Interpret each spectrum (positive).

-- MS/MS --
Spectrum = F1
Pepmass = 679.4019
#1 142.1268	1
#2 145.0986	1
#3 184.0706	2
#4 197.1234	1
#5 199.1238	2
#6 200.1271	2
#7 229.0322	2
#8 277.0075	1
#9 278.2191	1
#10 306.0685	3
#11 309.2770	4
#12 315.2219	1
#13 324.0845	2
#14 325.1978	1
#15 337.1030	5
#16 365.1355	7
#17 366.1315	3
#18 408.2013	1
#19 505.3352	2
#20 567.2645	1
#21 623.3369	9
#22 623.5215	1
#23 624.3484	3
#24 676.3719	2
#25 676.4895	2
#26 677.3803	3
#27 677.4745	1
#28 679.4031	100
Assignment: Formula: undetermined. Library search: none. RT 556 s.

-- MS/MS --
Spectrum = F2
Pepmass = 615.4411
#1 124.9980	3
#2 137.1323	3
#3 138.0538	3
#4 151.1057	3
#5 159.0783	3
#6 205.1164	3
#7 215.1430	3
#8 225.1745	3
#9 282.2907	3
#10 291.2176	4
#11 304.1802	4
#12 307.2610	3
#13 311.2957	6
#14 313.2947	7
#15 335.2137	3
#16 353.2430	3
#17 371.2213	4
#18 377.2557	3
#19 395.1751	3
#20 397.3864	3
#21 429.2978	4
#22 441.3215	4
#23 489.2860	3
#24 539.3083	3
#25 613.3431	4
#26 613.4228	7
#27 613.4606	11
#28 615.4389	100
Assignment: Tentative composition C32H64NaO9+. This ion alone may not settle the call. RT 572 s.

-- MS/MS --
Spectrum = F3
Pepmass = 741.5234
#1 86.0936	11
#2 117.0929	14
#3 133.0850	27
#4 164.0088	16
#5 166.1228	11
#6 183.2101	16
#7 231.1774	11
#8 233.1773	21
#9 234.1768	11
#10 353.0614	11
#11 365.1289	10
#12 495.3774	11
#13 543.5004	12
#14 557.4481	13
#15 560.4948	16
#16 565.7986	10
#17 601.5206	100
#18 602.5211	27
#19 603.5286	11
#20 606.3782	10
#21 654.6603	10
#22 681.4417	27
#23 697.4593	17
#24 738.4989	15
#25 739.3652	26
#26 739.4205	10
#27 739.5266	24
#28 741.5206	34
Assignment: Tentative composition C41H75NO8P+. What was isolated is the M+1 isotope of that ion. RT 576 s.

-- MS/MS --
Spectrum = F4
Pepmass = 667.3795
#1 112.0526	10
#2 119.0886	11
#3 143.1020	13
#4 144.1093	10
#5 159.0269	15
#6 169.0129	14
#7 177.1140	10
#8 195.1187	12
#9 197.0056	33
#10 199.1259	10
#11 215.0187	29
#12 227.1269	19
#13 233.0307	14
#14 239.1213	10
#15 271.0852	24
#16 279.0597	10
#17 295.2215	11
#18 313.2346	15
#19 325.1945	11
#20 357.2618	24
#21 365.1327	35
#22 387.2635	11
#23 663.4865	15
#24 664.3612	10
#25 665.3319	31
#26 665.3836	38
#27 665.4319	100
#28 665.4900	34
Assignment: Tentative composition C37H56NaO9+. RT 560 s.

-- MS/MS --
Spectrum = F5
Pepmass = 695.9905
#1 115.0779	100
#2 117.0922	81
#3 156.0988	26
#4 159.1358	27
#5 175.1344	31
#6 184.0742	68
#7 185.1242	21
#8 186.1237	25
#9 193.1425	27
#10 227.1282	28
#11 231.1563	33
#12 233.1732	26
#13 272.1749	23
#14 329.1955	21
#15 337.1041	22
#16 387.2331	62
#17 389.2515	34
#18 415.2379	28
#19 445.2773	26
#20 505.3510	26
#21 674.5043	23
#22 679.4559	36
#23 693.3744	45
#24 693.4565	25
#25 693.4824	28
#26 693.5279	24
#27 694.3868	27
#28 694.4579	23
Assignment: Formula: undetermined. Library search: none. RT 553 s.

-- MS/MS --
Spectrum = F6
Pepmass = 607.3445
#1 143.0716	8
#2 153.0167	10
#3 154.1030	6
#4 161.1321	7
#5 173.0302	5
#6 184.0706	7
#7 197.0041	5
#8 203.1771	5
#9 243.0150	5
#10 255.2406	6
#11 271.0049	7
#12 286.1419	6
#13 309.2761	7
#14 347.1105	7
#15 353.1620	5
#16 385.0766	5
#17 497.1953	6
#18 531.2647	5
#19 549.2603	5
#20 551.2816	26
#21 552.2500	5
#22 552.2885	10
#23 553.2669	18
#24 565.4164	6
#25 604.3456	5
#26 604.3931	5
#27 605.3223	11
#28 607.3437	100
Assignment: Mass differences fit C4H8 to 551.2816. By mass alone: 161.1321 C12H17+. Formula: undetermined. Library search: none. RT 553 s.

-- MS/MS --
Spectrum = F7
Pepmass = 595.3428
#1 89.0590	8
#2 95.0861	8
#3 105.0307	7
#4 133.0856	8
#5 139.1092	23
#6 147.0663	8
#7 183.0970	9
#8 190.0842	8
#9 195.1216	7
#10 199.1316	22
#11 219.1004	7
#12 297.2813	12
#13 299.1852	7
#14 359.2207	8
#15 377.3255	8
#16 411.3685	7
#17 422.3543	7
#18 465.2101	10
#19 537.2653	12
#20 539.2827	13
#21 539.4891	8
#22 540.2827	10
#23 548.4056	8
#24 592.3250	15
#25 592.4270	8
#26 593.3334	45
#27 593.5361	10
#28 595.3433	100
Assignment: Mass differences fit C4H8 to 539.2827. By mass alone: 133.0856 C6H13O3+, 95.0861 C7H11+, 89.0590 C4H9O2+. Formula: undetermined. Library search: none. RT 557 s.

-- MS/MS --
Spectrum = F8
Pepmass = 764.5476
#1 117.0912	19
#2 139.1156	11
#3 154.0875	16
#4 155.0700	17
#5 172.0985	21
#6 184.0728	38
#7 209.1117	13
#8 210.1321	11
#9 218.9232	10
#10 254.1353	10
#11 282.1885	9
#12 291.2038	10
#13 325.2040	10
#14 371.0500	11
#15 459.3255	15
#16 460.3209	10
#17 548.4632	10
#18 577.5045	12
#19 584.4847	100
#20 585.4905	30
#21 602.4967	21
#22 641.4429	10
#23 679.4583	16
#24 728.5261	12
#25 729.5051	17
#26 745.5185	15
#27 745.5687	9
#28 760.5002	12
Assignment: Mass differences fit 2 H2O to 728.5261, C6H10O5 to 602.4967, C6H12O6 to 584.4847. By mass alone: 155.0700 C8H11O3+, 117.0912 C6H13O2+. Formula: undetermined. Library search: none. RT 564 s.

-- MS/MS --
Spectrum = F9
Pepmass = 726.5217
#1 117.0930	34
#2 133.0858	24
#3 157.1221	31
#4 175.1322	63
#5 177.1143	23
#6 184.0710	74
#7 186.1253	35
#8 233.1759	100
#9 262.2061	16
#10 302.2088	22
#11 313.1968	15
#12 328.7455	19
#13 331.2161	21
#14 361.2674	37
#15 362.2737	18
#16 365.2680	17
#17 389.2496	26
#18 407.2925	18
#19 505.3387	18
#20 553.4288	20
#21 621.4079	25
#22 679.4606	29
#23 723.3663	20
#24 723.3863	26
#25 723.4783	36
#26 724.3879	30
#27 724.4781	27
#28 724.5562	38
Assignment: By mass alone: 157.1221 C9H17O2+, 133.0858 C6H13O3+. Formula: undetermined. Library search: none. RT 554 s.

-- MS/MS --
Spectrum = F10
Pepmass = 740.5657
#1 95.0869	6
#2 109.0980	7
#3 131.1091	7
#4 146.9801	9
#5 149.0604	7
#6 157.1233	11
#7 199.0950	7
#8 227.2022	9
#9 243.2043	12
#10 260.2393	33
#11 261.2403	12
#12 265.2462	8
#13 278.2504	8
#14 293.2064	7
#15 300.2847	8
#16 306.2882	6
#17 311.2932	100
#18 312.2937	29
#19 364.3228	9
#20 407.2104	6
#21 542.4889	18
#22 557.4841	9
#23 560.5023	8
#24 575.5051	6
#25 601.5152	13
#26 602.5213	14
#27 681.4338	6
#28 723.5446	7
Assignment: Tentative composition C42H78NO9+. A better scan would help confirm this. Confidence 0.76. RT 565 s.
Peaks:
- 199.0950 = C10H15O4+
- 311.2932 = C20H39O2+
- 560.5023 = C36H66NO3+
- 601.5152 = C39H69O4+

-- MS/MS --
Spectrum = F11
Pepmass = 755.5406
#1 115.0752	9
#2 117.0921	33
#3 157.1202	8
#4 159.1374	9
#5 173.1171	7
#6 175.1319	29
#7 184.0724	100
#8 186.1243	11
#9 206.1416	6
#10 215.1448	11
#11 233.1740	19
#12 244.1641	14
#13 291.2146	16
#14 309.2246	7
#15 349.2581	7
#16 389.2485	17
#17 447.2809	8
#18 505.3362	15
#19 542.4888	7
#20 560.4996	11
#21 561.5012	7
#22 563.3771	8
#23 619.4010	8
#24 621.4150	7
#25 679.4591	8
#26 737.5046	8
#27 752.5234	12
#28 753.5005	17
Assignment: By mass alone: 173.1171 C9H17O3+, 115.0752 C6H11O2+. Formula: undetermined. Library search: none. RT 570 s.

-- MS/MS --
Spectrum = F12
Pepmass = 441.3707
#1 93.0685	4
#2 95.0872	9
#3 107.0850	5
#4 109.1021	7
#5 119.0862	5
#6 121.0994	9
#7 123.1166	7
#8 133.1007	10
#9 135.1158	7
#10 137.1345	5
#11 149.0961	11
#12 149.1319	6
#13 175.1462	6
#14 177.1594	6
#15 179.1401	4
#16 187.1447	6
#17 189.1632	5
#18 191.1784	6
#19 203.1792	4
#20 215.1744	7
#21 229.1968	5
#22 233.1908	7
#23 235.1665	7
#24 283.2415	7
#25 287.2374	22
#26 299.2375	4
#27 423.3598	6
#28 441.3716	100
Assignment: The ion is C30H49O2+. RT 566 s.

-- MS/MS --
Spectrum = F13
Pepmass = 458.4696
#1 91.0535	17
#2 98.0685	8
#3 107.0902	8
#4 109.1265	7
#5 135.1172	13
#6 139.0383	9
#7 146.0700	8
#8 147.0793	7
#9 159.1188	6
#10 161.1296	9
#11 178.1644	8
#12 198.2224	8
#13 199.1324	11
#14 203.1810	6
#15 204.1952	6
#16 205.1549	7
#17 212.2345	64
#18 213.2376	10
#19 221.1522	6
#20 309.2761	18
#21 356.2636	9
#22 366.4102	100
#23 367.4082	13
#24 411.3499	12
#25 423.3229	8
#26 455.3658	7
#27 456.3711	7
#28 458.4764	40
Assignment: C32H60N+; most likely C32H60N as [M]+. No structure assigned. Class: Benzene and substituted derivatives. Confidence 0.74. RT 569 s.
Ranked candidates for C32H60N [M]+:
- benzyl-didodecyl-methylazanium, CCCCCCCCCCCC[N+](C)(CCCCCCCCCCCC)Cc1ccccc1 (0.38)
- benzyl-dimethyl-tricosylazanium, CCCCCCCCCCCCCCCCCCCCCCC[N+](C)(C)Cc1ccccc1 (0.09)
- not listed (0.53)
Peaks:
- 91.0535 = C7H7+
- 135.1172 = C10H15+
- 366.4102 = C25H52N+

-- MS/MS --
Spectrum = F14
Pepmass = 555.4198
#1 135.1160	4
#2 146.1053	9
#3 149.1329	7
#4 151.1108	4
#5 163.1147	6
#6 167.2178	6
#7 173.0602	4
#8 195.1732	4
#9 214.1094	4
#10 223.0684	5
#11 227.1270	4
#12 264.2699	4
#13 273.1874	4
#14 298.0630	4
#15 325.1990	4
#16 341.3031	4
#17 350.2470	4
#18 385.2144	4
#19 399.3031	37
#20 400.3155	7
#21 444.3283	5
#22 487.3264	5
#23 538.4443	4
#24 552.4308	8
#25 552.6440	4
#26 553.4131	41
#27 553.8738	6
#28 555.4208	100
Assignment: By mass alone: 149.1329 C11H17+, 135.1160 C10H15+. Formula: undetermined. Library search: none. RT 567 s.

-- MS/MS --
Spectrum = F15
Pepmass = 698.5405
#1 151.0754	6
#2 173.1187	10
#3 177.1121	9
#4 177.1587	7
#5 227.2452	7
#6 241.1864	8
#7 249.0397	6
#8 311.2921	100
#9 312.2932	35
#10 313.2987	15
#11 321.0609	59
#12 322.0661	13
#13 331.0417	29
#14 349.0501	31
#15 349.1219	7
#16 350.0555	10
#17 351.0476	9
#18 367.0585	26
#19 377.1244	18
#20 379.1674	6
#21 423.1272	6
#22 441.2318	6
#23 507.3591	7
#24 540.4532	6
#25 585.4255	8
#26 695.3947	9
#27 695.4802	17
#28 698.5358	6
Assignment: C36H76NO11+; most likely C36H72O11 as [M+NH4]+. No structure assigned. RT 567 s.

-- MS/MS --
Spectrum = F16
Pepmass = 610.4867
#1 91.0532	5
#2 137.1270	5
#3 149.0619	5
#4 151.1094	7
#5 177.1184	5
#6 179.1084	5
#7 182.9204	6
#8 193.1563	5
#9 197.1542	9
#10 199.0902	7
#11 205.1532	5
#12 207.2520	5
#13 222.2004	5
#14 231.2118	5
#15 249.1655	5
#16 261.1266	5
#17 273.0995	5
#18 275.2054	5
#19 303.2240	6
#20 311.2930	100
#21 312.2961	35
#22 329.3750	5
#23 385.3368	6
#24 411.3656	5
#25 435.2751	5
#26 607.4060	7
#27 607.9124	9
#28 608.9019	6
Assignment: [M+NH4]+ of C32H64O9; a weak lead is CCCCCCCCCCCCCCCCCC(=O)OCCOCCOCCOCCOCCOCCOCCO or something close to it. Class: Fatty Acyls. A better scan would help confirm this. Confidence 0.51. RT 572 s.
Ranked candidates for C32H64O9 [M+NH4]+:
- CCCCCCCCCCCCCCCCCC(=O)OCCOCCOCCOCCOCCOCCOCCO (0.51)
- not listed (0.49)
Peaks:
- 91.0532 = C7H7+
- 311.2930 = C20H39O2+

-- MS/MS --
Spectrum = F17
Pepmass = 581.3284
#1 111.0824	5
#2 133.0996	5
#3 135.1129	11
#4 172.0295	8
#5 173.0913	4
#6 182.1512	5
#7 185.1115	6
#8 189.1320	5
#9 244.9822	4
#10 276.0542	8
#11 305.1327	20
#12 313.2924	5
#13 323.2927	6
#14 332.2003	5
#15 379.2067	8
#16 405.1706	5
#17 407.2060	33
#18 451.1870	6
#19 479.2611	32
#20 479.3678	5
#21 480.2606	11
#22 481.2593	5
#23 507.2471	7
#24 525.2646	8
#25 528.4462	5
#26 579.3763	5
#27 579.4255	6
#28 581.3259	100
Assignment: Mass differences fit C4H8 to 525.2646. By mass alone: 173.0913 C7H13N2O3+. Formula: undetermined. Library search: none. RT 552 s.

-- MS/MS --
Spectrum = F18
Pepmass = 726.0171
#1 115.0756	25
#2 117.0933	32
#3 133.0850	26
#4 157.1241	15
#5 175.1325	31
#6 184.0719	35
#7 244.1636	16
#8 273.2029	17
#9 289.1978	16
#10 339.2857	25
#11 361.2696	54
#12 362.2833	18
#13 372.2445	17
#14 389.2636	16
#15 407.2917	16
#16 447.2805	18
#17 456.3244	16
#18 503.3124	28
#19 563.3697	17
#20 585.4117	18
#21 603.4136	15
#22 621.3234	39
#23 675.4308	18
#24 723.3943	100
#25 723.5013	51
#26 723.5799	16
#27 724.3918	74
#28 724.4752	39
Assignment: By mass alone: 115.0756 C6H11O2+. Formula: undetermined. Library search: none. RT 568 s.

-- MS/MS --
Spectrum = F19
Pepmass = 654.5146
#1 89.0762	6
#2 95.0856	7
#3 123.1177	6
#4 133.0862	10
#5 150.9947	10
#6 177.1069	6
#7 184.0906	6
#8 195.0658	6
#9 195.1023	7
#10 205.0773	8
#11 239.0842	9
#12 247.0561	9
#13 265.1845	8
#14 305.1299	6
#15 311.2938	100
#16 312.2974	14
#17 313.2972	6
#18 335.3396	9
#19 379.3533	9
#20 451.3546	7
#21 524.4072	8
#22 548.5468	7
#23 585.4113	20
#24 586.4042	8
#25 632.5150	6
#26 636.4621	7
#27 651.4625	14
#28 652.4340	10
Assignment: C34H72NO10+; most likely C34H68O10 as [M+NH4]+. No structure assigned. Confidence 0.74. RT 570 s.
Ranked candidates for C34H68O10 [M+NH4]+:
- CCCCCCCCCCCCCCCCCC(=O)OCCOCCOCCOCCOCCOCCOCCOCCO (0.38)
- not listed (0.62)
Peaks:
- 95.0856 = C7H11+
- 311.2938 = C20H39O2+

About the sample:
Sample origin: Homo sapiens
Acquired on: maXis
Study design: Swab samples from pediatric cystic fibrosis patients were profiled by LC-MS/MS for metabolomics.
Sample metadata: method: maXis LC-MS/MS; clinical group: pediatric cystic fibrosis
Dataset: Pediatric CF samples
Tags: Cystic fibrosis, pediatric
